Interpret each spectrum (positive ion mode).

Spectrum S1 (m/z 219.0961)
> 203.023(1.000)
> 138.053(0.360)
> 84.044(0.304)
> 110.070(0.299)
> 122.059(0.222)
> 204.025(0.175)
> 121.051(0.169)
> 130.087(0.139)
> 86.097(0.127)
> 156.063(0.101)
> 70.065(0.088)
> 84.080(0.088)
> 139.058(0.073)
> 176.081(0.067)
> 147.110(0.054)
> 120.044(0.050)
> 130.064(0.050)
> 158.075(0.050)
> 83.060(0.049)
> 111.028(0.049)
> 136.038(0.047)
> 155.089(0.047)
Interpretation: Ion formula probably C8H15N2O5+. This scan alone may not settle the call. Eluted at 0.3 min.

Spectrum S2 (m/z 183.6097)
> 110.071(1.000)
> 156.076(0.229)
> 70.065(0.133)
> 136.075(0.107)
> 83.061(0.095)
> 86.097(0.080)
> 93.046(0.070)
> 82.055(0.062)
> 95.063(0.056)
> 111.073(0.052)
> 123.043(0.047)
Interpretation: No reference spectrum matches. No confident formula. Eluted at 0.5 min.

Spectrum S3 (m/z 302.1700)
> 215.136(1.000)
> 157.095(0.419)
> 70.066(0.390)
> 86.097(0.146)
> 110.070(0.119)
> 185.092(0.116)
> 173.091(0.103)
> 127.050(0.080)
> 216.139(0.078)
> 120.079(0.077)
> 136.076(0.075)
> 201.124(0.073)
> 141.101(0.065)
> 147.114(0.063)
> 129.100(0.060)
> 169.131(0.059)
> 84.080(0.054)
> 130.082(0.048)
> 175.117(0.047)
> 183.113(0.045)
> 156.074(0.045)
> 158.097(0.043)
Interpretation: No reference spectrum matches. No confident formula. Small ions: 173.091 C7H13N2O3+, 136.076 C8H10NO+, 110.070 C5H8N3+, 86.097 C5H12N+, 84.080 C5H10N+. Eluted at 0.6 min.

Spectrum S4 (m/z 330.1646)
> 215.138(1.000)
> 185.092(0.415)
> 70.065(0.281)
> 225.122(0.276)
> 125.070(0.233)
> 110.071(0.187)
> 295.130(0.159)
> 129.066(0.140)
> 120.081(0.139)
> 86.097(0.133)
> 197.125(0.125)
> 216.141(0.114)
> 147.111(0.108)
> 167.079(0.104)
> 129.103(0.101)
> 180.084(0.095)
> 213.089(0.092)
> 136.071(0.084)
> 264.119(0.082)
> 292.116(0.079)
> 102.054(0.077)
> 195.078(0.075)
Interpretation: [M+H]+ of C14H23N3O6; a weak lead is Asp-Pro-Val, CC(C)C(NC(=O)C1CCCN1C(=O)C(N)CC(=O)O)C(=O)O or something close to it. Eluted at 0.6 min.
Structure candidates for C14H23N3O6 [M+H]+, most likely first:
- Asp-Pro-Val, CC(C)C(NC(=O)C1CCCN1C(=O)C(N)CC(=O)O)C(=O)O (0.60)
- other (0.40)
Peak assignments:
- 70.065: C4H8N+
- 102.054: C4H8NO2+
- 110.071: C5H8N3+
- 125.070: C6H9N2O+
- 129.066: C5H9N2O2+
- 136.071: C3H10N3O3+ (loss of C11H14O3)
- 147.111: C6H15N2O2+ (loss of C8H9NO4)
- 215.138: C10H19N2O3+ (loss of C4H5NO3)
- 225.122: C11H17N2O3+ (loss of C3H7NO3)

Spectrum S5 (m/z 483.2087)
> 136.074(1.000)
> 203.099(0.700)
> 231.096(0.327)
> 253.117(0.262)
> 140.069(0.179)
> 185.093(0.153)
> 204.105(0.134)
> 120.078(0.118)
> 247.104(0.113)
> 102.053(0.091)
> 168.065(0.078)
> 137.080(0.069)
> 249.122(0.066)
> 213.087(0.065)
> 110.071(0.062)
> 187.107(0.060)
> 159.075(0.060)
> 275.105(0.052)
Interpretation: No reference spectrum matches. No confident formula. Small ions: 168.065 C8H10NO3+, 159.075 C6H11N2O3+. Eluted at 0.7 min.

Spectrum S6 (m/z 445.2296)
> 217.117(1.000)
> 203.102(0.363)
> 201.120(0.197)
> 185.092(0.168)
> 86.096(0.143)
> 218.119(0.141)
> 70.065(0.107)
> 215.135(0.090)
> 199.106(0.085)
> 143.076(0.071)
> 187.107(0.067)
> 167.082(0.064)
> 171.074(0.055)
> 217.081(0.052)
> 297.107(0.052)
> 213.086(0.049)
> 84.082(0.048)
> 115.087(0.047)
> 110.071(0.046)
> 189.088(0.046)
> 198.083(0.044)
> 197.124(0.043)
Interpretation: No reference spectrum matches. No confident formula. Small ions: 86.096 C5H12N+, 70.065 C4H8N+. Eluted at 0.8 min.

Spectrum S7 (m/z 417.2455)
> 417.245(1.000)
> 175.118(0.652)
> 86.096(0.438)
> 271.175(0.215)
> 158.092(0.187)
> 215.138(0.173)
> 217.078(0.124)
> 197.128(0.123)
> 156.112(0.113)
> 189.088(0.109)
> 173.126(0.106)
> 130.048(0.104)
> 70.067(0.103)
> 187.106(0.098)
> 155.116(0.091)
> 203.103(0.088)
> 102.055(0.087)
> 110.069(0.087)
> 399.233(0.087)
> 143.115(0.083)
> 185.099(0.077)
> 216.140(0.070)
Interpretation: Ion C17H33N6O6+, likely [M+H]+ of C17H32N6O6; structure open. Class: Polypeptides. Eluted at 0.9 min.
Peak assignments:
- 86.096: C5H12N+
- 102.055: C4H8NO2+
- 155.116: C8H15N2O+
- 156.112: C7H14N3O+
- 158.092: C6H12N3O2+
- 175.118: C6H15N4O2+
- 187.106: C8H15N2O3+
- 189.088: C8H9N6+
- 197.128: C10H17N2O2+
- 203.103: C9H11N6+
- 215.138: C10H19N2O3+
- 271.175: C12H23N4O3+ (loss of C5H10N2O3)
- 399.233: C17H31N6O5+ (loss of H2O)
- 417.245: C17H33N6O6+ precursor

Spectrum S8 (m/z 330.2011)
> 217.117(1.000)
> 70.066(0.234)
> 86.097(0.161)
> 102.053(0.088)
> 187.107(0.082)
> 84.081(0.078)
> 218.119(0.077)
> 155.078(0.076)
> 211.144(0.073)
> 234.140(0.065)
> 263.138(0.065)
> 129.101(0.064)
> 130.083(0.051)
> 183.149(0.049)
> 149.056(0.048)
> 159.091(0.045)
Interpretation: Ion C15H28N3O5+, likely [M+H]+ of C15H27N3O5; structure open. Class: Carboxylic acids and derivatives. Eluted at 1.2 min.
Structure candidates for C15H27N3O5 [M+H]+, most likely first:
- Ile-Pro-Thr, CCC(C)C(N)C(=O)N1CCCC1C(=O)NC(C(=O)O)C(C)O (0.23)
- other (0.77)
Peak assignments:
- 84.081: C5H10N+
- 129.101: C6H13N2O+
- 149.056: C4H9N2O4+ (loss of C11H19NO)
- 159.091: C10H11N2+ (loss of C5H17NO5)
- 183.149: C10H19N2O+ (loss of C5H9NO4)
- 187.107: C8H15N2O3+ (loss of C7H13NO2)
- 211.144: C11H19N2O2+ (loss of C4H9NO3)
- 217.117: C9H17N2O4+ (loss of C6H11NO)
- 263.138: C14H19N2O3+ (loss of CH9NO2)

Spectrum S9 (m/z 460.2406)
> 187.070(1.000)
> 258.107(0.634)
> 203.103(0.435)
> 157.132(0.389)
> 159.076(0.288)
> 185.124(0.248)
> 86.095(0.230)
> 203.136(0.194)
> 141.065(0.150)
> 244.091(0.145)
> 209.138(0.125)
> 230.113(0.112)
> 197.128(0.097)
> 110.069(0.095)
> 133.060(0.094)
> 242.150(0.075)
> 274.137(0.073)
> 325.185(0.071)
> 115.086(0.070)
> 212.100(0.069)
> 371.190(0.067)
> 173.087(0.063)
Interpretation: Ion C19H34N5O8+, likely [M+H]+ of C19H33N5O8; structure open. Eluted at 1.2 min.
Peak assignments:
- 86.095: C5H12N+
- 115.086: C5H11N2O+
- 133.060: C4H9N2O3+
- 141.065: C6H9N2O2+
- 157.132: C8H17N2O+
- 159.076: C6H11N2O3+
- 187.070: C7H11N2O4+
- 197.128: C10H17N2O2+
- 230.113: C9H16N3O4+
- 244.091: C9H14N3O5+
- 258.107: C10H16N3O5+
- 274.137: C11H20N3O5+ (loss of C8H14N2O3)
- 371.190: C16H27N4O6+ (loss of C3H7NO2)

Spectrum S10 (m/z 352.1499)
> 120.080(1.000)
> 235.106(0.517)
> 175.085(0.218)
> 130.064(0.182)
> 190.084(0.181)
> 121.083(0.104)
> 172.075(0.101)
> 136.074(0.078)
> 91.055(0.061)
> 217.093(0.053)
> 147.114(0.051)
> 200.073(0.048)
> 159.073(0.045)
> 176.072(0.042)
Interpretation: [M+H]+ of C16H21N3O6; a weak lead is Asp-Phe-Ala, CC(NC(=O)C(Cc1ccccc1)NC(=O)C(N)CC(=O)O)C(=O)O or something close to it. Class: Polypeptides. Eluted at 1.3 min.
Structure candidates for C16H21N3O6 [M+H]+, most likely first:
- Asp-Phe-Ala, CC(NC(=O)C(Cc1ccccc1)NC(=O)C(N)CC(=O)O)C(=O)O (0.65)
- other (0.35)
Peak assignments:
- 130.064: C9H8N+
- 172.075: C11H10NO+ (loss of C5H12N2O5)
- 175.085: C10H11N2O+ (loss of C6H11NO5)
- 235.106: C12H15N2O3+ (loss of C4H7NO3)

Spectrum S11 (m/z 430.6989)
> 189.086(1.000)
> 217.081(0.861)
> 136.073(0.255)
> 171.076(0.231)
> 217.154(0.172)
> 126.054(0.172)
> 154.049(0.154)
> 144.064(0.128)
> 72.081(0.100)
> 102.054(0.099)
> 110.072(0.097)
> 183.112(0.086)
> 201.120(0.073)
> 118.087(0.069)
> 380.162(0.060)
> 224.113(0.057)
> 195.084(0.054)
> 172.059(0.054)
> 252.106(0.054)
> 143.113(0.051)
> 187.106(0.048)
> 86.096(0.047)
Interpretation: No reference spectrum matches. No confident formula. Small ions: 144.064 C6H10NO3+, 102.054 C4H8NO2+. Eluted at 1.3 min.

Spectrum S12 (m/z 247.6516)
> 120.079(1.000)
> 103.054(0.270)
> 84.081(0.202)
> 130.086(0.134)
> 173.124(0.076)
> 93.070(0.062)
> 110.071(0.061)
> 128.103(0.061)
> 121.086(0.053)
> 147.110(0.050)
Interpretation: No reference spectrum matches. No confident formula. Eluted at 1.5 min.

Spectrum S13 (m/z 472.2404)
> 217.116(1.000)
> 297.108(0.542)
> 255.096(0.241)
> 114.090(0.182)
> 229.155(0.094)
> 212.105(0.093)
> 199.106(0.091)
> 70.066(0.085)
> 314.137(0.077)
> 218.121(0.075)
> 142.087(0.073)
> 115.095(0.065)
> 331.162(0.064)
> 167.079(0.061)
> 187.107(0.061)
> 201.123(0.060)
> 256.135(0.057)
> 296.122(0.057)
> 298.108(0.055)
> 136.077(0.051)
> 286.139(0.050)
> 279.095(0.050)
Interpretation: Ion C20H34N5O8+, likely [M+H]+ of C20H33N5O8; structure open. Eluted at 2.4 min.
Structure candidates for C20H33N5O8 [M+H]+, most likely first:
- CC(=O)NC(C(=O)NC(CC(N)=O)C(=O)N1CCCC1C(=O)NC(C(=O)O)C(C)O)C(C)C (in silico) (0.17)
- other (0.83)
Peak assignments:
- 114.090: C6H12NO+
- 187.107: C8H15N2O3+
- 199.106: C9H15N2O3+
- 201.123: C9H17N2O3+
- 212.105: C14H14NO+
- 217.116: C9H17N2O4+
- 255.096: C11H15N2O5+
- 279.095: C13H15N2O5+ (loss of C7H19N3O3)
- 286.139: C12H20N3O5+ (loss of C8H14N2O3)
- 296.122: C13H18N3O5+ (loss of C7H16N2O3)
- 297.108: C13H17N2O6+ (loss of C7H17N3O2)
- 314.137: C18H20NO4+ (loss of C2H14N4O4)
- 331.162: C18H23N2O4+ (loss of C2H11N3O4)

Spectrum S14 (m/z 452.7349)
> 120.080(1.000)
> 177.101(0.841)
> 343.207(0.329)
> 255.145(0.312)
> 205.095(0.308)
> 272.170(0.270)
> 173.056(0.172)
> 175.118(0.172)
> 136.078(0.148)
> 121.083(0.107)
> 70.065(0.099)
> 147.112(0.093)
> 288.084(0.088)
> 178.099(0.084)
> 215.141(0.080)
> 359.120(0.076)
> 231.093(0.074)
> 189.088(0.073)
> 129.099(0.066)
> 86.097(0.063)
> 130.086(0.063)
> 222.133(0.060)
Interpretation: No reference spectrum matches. No confident formula. Small ions: 130.086 C6H12NO2+, 70.065 C4H8N+. Eluted at 2.4 min.

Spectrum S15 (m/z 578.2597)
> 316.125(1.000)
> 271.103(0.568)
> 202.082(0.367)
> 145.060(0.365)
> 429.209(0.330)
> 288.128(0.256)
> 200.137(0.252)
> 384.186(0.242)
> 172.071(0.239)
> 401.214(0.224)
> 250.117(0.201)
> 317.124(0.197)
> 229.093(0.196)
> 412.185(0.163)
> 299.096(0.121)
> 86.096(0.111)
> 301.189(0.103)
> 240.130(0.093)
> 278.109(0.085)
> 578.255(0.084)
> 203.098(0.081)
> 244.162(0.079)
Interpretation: Ion C22H40N7O9S+, likely [M+H]+ of C22H39N7O9S; structure open. Eluted at 2.4 min.
Peak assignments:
- 86.096: C5H12N+
- 145.060: C5H9N2O3+
- 172.071: C6H10N3O3+
- 202.082: C8H8N7+
- 250.117: C12H16N3O3+
- 271.103: C10H15N4O5+
- 278.109: C8H16N5O6+
- 299.096: C11H15N4O6+
- 301.189: C18H25N2O2+
- 316.125: C8H22N5O6S+
- 384.186: C16H26N5O6+ (loss of C6H14N2O3S)
- 578.255: C22H40N7O9S+ precursor

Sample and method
Source: Mus musculus
Instrument: impact
This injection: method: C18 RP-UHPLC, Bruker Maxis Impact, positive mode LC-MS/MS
